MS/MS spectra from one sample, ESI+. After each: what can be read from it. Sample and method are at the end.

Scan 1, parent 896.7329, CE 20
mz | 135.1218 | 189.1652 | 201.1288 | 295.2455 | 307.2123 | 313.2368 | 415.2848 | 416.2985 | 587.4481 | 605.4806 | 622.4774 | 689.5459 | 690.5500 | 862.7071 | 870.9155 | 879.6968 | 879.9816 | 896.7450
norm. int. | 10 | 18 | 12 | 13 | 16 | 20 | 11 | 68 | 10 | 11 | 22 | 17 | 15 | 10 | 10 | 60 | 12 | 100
Tentatively the lipid HexCer 50:5;O3 (C56H101NO9, [M+H-2H2O]+). Another ion of the same compound would help confirm this. Elutes at 297 s.

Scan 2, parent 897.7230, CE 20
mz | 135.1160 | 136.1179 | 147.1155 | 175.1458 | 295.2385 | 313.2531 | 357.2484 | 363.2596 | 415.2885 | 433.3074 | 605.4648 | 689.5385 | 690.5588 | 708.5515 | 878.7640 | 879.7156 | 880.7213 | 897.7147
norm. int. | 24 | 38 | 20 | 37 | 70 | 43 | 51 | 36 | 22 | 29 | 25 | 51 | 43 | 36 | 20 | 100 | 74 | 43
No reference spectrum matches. No confident formula. Losses from the precursor: H2O to 879.7156. Elutes at 308 s.

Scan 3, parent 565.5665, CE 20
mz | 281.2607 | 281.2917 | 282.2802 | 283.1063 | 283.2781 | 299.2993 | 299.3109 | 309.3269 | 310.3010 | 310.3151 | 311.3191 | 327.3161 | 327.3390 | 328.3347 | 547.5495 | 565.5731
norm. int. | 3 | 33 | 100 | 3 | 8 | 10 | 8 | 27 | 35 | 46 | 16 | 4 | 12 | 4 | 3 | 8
[M+H]+ of C36H72N2O2; a weak lead is N-[2-(hexadecanoylamino)ethyl]octadecanamide, CCCCCCCCCCCCCCCCCC(=O)NCCNC(=O)CCCCCCCCCCCCCCC or something close to it. A better scan would help confirm this. Elutes at 309 s.
Ranked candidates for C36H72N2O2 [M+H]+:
  N-[2-(hexadecanoylamino)ethyl]octadecanamide, CCCCCCCCCCCCCCCCCC(=O)NCCNC(=O)CCCCCCCCCCCCCCC: 0.61
  not listed: 0.39

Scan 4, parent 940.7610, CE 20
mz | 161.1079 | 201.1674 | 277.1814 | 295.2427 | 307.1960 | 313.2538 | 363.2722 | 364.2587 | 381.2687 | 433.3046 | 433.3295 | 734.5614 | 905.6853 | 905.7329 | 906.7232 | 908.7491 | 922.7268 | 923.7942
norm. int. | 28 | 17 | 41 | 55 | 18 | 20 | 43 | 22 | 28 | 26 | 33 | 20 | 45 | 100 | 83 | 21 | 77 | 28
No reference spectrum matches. No confident formula. Elutes at 312 s.

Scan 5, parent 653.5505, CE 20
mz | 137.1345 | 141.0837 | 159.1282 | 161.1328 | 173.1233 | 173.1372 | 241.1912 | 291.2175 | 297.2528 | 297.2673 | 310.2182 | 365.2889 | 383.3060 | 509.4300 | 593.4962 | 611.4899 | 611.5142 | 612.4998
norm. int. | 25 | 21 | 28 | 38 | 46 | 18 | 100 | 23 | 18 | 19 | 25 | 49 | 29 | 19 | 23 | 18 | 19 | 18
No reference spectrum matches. No confident formula. Low-mass fragments fit 161.1328 C12H17+. Elutes at 317 s.

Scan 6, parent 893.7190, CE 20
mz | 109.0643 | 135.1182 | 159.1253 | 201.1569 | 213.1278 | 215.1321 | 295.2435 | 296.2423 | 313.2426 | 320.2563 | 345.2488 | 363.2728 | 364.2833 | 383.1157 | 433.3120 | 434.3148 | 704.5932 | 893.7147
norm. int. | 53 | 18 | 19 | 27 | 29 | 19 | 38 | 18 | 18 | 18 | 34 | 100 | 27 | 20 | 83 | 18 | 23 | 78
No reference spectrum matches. No confident formula. Elutes at 321 s.

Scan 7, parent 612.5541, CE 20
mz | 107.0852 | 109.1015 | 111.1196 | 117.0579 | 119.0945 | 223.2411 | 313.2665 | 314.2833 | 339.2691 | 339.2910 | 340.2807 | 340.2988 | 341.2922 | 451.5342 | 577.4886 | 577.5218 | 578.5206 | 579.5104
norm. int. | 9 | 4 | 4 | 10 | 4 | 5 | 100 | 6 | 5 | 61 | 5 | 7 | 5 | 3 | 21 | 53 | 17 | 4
Fragments: 577.5218 C37H69O4+, 339.2910 C21H39O3+, 107.0852 C8H11+. Ion formula C37H74NO5+; adduct and structure open. Much of the strong signal is not assigned to this ion. Elutes at 324 s.

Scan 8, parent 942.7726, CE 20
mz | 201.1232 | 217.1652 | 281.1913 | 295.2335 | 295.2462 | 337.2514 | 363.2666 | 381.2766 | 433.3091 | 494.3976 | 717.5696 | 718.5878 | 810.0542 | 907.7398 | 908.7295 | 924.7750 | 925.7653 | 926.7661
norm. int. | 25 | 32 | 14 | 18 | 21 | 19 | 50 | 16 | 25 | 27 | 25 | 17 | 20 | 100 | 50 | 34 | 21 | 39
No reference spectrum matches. No confident formula. Losses from the precursor: H2O + NH3 to 907.7398. Elutes at 334 s.

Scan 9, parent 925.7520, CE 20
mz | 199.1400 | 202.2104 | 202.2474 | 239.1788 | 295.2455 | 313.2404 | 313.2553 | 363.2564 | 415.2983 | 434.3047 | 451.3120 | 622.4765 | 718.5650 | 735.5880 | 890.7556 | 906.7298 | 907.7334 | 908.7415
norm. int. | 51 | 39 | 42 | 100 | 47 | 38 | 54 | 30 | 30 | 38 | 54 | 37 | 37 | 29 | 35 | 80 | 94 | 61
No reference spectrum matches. No confident formula. Elutes at 335 s.

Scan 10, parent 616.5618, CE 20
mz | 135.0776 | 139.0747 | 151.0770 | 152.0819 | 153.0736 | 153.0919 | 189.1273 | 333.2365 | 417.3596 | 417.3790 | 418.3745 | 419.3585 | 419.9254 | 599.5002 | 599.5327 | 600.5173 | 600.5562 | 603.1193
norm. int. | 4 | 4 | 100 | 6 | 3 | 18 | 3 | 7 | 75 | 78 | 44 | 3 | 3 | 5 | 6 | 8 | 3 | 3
Ion formula C40H74NO3+; adduct and structure open. A better scan would help confirm this. Much of the strong signal is not assigned to this ion. Elutes at 444 s.

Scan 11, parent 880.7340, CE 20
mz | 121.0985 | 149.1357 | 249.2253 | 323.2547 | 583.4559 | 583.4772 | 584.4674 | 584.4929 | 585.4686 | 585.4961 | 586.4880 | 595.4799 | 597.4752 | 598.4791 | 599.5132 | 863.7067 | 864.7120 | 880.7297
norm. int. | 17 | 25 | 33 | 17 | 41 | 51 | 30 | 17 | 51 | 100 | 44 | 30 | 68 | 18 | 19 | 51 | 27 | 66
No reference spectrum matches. No confident formula. Losses from the precursor: NH3 to 863.7067. Elutes at 452 s.

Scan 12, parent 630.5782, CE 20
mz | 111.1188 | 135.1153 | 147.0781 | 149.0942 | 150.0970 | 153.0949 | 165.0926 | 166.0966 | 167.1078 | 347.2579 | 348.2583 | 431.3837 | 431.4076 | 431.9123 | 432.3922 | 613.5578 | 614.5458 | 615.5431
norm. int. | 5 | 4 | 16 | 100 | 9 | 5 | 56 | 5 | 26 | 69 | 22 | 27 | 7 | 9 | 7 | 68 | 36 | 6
Ion formula C41H76NO3+; adduct and structure open. A better scan would help confirm this. Elutes at 455 s.

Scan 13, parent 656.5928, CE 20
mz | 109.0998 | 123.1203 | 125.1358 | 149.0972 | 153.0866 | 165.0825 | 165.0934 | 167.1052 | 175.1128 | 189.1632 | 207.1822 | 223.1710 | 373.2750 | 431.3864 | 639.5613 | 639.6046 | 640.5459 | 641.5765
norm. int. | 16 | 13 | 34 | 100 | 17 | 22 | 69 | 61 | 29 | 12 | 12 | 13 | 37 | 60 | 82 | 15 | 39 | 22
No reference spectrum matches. No confident formula. Low-mass fragments fit 149.0972 C10H13O+. Elutes at 459 s.

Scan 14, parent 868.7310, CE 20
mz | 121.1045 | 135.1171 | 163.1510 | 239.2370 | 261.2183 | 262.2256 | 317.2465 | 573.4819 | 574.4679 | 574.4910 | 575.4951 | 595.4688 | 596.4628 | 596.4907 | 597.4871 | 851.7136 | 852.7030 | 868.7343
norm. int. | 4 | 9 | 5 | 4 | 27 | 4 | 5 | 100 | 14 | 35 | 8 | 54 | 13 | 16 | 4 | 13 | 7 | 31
Ion formula C55H98NO6+; adduct and structure open. A better scan would help confirm this. Elutes at 461 s.

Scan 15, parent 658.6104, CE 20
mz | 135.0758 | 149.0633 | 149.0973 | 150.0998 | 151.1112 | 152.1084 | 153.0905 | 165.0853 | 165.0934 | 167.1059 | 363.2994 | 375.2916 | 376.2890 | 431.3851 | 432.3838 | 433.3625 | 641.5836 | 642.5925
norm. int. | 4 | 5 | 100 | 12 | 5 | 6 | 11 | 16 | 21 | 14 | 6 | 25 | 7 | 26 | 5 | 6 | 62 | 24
Ion formula C43H80NO3+; adduct and structure open. A better scan would help confirm this. Elutes at 485 s.

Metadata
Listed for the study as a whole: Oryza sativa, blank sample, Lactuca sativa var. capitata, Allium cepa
Acquired on: Waters Xevo G2 Q-Tof
This injection: biomaterial provider: Hoshi University; tissue: pericarp; organism: Citrus sphaerocarpa
Study: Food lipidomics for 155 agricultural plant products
